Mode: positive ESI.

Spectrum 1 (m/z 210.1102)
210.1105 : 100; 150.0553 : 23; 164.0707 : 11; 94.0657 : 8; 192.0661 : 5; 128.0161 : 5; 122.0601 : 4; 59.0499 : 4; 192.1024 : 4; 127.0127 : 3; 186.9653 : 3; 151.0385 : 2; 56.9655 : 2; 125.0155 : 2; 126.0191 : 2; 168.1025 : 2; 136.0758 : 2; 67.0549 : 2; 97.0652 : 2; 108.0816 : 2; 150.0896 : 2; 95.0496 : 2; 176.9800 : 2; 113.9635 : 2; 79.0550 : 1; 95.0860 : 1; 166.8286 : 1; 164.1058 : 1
Tentative composition C9H17NNaO3+. Another ion of the same compound would help confirm this. RT = 138 s

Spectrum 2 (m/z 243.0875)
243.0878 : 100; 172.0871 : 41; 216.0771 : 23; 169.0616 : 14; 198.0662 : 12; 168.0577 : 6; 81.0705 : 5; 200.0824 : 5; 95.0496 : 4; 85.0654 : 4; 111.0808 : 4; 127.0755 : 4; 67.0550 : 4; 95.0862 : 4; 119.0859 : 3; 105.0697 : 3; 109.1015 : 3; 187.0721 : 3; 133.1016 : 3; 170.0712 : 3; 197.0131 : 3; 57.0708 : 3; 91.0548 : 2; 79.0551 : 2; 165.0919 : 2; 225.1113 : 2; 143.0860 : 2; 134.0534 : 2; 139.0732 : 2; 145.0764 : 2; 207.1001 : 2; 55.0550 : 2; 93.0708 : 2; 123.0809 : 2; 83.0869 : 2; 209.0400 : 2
Likely lumichrome, Cc1cc2nc3[nH]c(=O)[nH]c(=O)c3nc2cc1C (C12H10N4O2, [M+H]+). Class: Pteridines and derivatives. (p = 0.77). RT = 145 s.
Possible structures for C12H10N4O2 [M+H]+ (probability): lumichrome, Cc1cc2nc3[nH]c(=O)[nH]c(=O)c3nc2cc1C, p=77%; Cc1cc2nc3[nH]c(=O)c(=O)[nH]c3nc2cc1C, p=6%; 8,9-dimethyl-1H-pyrimido[5,4-c]cinnoline-2,4-dione, Cc1cc2nnc3c(=O)[nH]c(=O)[nH]c3c2cc1C, p=3%; not listed, p=14%
Peak formulas, by exact mass: 55.0550: C4H7+; 67.0550: C5H7+; 79.0551: C6H7+; 91.0548: C7H7+; 95.0496: C6H7O+; 105.0697: C8H9+; 119.0859: C9H11+; 145.0764: C9H9N2+; 170.0712: C10H8N3+; 172.0871: C10H10N3+; 198.0662: C11H8N3O+; 200.0824: C11H10N3O+; 216.0771: C11H10N3O2+; 243.0878: precursor

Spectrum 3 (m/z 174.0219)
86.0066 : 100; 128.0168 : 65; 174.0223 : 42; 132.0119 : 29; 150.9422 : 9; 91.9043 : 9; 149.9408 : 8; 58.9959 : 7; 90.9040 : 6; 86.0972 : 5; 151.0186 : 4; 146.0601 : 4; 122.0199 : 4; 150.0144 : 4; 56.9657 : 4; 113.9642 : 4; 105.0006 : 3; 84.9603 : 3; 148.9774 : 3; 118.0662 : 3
Tentative composition C6H8NO3S+. Another ion of the same compound would help confirm this. (p = 0.88). RT = 68 s.
Peak formulas, by exact mass: 58.9959: C2H3S+; 86.0066: C3H4NS+; 128.0168: C5H6NOS+; 132.0119: C4H6NO2S+; 174.0223: precursor

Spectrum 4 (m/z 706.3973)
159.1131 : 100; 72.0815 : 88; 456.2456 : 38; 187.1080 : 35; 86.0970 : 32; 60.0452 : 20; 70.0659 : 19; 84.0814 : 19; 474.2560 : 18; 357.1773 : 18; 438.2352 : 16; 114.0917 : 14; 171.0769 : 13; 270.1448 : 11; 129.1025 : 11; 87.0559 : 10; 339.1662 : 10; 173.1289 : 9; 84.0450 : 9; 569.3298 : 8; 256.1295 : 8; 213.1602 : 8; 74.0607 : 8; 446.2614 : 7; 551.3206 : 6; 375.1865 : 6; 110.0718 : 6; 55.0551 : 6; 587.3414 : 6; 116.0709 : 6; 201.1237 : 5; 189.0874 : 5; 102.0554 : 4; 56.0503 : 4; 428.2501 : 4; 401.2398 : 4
C30H56N7O12+; most likely C30H55N7O12 as [M+H]+. No structure assigned. (p = 0.75). RT = 135 s.
Possible structures for C30H55N7O12 [M+H]+ (probability): CC(C)CC(NC(=O)C(NC(=O)C(CO)NC(=O)C(NC(=O)C(NC(=O)C(N)CO)C(C)C)C(C)O)C(C)C)C(=O)NC(C(=O)O)C(C)O (in silico), p=17%; not listed, p=83%
Peak formulas, by exact mass: 55.0551: C4H7+; 56.0503: C3H6N+; 60.0452: C2H6NO+; 70.0659: C4H8N+; 72.0815: C4H10N+; 74.0607: C3H8NO+; 84.0450: C4H6NO+; 84.0814: C5H10N+; 86.0970: C5H12N+; 87.0559: C3H7N2O+; 102.0554: C4H8NO2+; 110.0718: C5H8N3+; 114.0917: C6H12NO+; 116.0709: C5H10NO2+; 129.1025: C6H13N2O+; 159.1131: C7H15N2O2+; 171.0769: C7H11N2O3+; 173.1289: C8H17N2O2+; 187.1080: C8H15N2O3+; 189.0874: C7H13N2O4+; 201.1237: C9H17N2O3+; 213.1602: C11H21N2O2+; 256.1295: C11H18N3O4+; 551.3206: C25H47N2O11+; 587.3414: C26H47N6O9+

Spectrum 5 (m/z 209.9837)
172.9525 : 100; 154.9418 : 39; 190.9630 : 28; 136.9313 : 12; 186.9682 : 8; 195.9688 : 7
Reads as inorganic or metal-containing ion. (p = 0.80). RT = 21 s

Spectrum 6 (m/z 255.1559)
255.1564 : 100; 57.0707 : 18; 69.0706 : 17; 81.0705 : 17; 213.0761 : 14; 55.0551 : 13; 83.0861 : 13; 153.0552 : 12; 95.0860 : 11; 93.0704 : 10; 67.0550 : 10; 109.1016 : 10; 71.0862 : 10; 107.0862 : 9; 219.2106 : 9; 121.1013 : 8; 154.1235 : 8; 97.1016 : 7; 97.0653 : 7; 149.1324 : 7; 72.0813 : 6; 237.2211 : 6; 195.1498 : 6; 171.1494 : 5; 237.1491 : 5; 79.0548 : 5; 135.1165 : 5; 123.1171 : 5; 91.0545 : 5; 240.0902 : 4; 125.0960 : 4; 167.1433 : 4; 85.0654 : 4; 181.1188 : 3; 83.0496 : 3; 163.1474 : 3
Small ions: 97.1016 C7H13+, 85.0654 C5H9O+, 83.0861 C6H11+, 72.0813 C4H10N+, 71.0862 C5H11+, 69.0706 C5H9+, 57.0707 C4H9+, 55.0551 C4H7+. No formula scored well. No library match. RT = 155 s

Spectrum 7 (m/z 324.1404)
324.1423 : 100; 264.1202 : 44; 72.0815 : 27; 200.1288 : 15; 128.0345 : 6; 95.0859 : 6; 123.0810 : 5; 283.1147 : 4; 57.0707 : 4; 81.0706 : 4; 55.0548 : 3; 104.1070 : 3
C14H23NNaO6+; most likely C14H23NO6 as [M+Na]+. No structure assigned. A better scan would help confirm this. (p = 0.85). RT = 152 s.
Peak formulas, by exact mass: 55.0548: C4H7+; 57.0707: C4H9+; 72.0815: C4H10N+; 81.0706: C6H9+; 95.0859: C7H11+; 104.1070: C5H14NO+; 123.0810: C8H11O+; 128.0345: C5H6NO3+; 200.1288: C10H18NO3+; 324.1423: precursor

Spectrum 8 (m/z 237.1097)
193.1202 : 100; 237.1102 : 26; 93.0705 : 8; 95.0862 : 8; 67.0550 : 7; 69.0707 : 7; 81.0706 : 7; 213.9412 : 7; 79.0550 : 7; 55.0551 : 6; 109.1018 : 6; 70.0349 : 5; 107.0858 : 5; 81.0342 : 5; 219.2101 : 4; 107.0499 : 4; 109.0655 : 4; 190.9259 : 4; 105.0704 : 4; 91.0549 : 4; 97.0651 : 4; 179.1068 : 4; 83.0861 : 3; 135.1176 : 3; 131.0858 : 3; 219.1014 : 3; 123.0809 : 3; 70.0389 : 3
Tentative composition C11H18NaO4+. Another ion of the same compound would help confirm this. (p = 0.89). RT = 147 s.
Peak formulas, by exact mass: 55.0551: C4H7+; 67.0550: C5H7+; 69.0707: C5H9+; 79.0550: C6H7+; 81.0342: C5H5O+; 81.0706: C6H9+; 93.0705: C7H9+; 95.0862: C7H11+; 107.0499: C7H7O+; 107.0858: C8H11+; 109.0655: C7H9O+; 109.1018: C8H13+; 193.1202: C10H18NaO2+; 237.1102: precursor

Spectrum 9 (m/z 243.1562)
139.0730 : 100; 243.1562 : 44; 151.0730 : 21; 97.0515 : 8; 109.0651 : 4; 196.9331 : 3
Small ions: 97.0515 C3H5N4+. Ranked ion formulas (unconfirmed): C9H19N6O2+ (score 0.08, explains 76%). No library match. RT = 131 s

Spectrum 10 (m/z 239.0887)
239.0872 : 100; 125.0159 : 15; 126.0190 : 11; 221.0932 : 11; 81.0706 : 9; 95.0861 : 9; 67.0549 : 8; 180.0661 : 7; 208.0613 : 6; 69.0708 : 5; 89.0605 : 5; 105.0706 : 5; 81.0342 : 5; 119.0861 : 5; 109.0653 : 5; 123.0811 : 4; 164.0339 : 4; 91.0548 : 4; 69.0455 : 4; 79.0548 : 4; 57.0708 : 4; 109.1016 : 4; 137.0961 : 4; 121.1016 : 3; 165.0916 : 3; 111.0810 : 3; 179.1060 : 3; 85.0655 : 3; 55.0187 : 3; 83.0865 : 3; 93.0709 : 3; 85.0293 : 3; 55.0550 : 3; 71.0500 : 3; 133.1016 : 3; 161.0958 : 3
Small ions: 123.0811 C8H11O+, 111.0810 C7H11O+, 109.1016 C8H13+, 109.0653 C7H9O+, 95.0861 C7H11+, 93.0709 C7H9+, 89.0605 C4H9O2+, 85.0655 C5H9O+, 85.0293 C4H5O2+, 83.0865 C6H11+, 81.0706 C6H9+, 81.0342 C5H5O+, 79.0548 C6H7+, 71.0500 C4H7O+, 69.0708 C5H9+, 69.0455 C3H5N2+, 67.0549 C5H7+, 57.0708 C4H9+, 55.0550 C4H7+, 55.0187 C3H3O+. Commonly read as 89.0605 (polyethylene glycol unit), though other structures fit. No formula scored well. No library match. RT = 144 s

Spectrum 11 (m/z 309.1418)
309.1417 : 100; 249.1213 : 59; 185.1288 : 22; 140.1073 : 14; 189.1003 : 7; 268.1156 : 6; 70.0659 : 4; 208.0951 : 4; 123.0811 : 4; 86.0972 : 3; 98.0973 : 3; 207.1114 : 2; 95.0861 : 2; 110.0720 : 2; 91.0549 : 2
Mass differences fit C2H4O2 to 249.1213. Small ions: 123.0811 C8H11O+, 70.0659 C4H8N+. No formula scored well. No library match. RT = 134 s

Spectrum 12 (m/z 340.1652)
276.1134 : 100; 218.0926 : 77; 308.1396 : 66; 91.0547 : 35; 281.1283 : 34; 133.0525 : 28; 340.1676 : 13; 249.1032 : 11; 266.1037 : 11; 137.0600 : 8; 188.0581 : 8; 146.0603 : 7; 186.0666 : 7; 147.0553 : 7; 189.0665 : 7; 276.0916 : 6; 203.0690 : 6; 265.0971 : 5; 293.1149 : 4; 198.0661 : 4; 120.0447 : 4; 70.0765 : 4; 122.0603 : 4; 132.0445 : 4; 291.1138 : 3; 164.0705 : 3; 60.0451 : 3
Tentative composition C19H22N3O3+. (p = 0.69). RT = 147 s.
Peak formulas, by exact mass: 91.0547: C7H7+; 120.0447: C7H6NO+; 133.0525: C8H7NO+•; 137.0600: C8H9O2+; 146.0603: C9H8NO+; 147.0553: C8H7N2O+; 186.0666: C10H8N3O+; 189.0665: C10H9N2O2+; 198.0661: C11H8N3O+; 218.0926: C11H12N3O2+; 249.1032: C16H13N2O+; 265.0971: C16H13N2O2+; 276.1134: C17H14N3O+; 308.1396: C18H18N3O2+; 340.1676: precursor

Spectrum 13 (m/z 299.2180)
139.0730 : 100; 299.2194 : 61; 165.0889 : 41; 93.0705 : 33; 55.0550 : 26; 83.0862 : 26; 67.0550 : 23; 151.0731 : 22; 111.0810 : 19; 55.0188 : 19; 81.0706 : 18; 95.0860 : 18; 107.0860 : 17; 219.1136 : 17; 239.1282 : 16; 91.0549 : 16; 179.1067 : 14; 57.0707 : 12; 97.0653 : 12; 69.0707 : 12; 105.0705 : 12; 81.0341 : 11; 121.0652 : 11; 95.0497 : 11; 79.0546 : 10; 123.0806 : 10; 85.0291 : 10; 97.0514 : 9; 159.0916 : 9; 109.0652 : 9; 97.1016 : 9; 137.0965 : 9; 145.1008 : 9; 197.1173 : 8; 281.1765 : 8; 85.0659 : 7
Small ions: 97.1016 C7H13+, 97.0653 C6H9O+, 97.0514 C3H5N4+, 95.0860 C7H11+, 95.0497 C6H7O+, 93.0705 C7H9+, 91.0549 C7H7+, 85.0659 C5H9O+, 85.0291 C4H5O2+, 83.0862 C6H11+, 81.0706 C6H9+, 81.0341 C5H5O+, 79.0546 C6H7+, 69.0707 C5H9+, 67.0550 C5H7+, 57.0707 C4H9+, 55.0550 C4H7+, 55.0188 C3H3O+. Commonly read as 91.0549 (benzyl or tropylium), though other structures fit. No formula scored well. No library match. RT = 155 s

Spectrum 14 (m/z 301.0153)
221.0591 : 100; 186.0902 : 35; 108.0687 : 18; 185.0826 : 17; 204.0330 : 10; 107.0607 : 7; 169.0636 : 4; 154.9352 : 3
Mass differences fit SO3 to 221.0591. Ranked ion formulas (unconfirmed): C10H10ClN4O3S+ (score 0.39, explains 89%). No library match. RT = 34 s

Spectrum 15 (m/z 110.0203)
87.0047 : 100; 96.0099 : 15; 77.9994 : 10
Likely magnesium adduct ion: MgC2H4N3O+. A better scan would help confirm this. (p = 0.90). RT = 58 s

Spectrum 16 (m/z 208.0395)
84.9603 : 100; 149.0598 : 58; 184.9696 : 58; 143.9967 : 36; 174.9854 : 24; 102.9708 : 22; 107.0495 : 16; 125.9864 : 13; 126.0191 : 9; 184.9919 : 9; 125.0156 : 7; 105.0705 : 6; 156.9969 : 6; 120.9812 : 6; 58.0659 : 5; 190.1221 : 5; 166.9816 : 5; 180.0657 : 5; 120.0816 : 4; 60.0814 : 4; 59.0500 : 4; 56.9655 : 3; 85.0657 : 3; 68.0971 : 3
Reads as inorganic or metal-containing ion. (p = 0.80). RT = 128 s

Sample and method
Species: Mus musculus
MS platform: Q Exactive Plus
Sample metadata: material: lung tissue; method: C8 reverse phase, positive polarity, ddMS2, Q Exactive Plus; health: healthy; extract: methanol-water then dichloromethane-methanol; latitude and longitude as deposited: 35.19 N, 97.44 W; treatment: uninfected control
Study: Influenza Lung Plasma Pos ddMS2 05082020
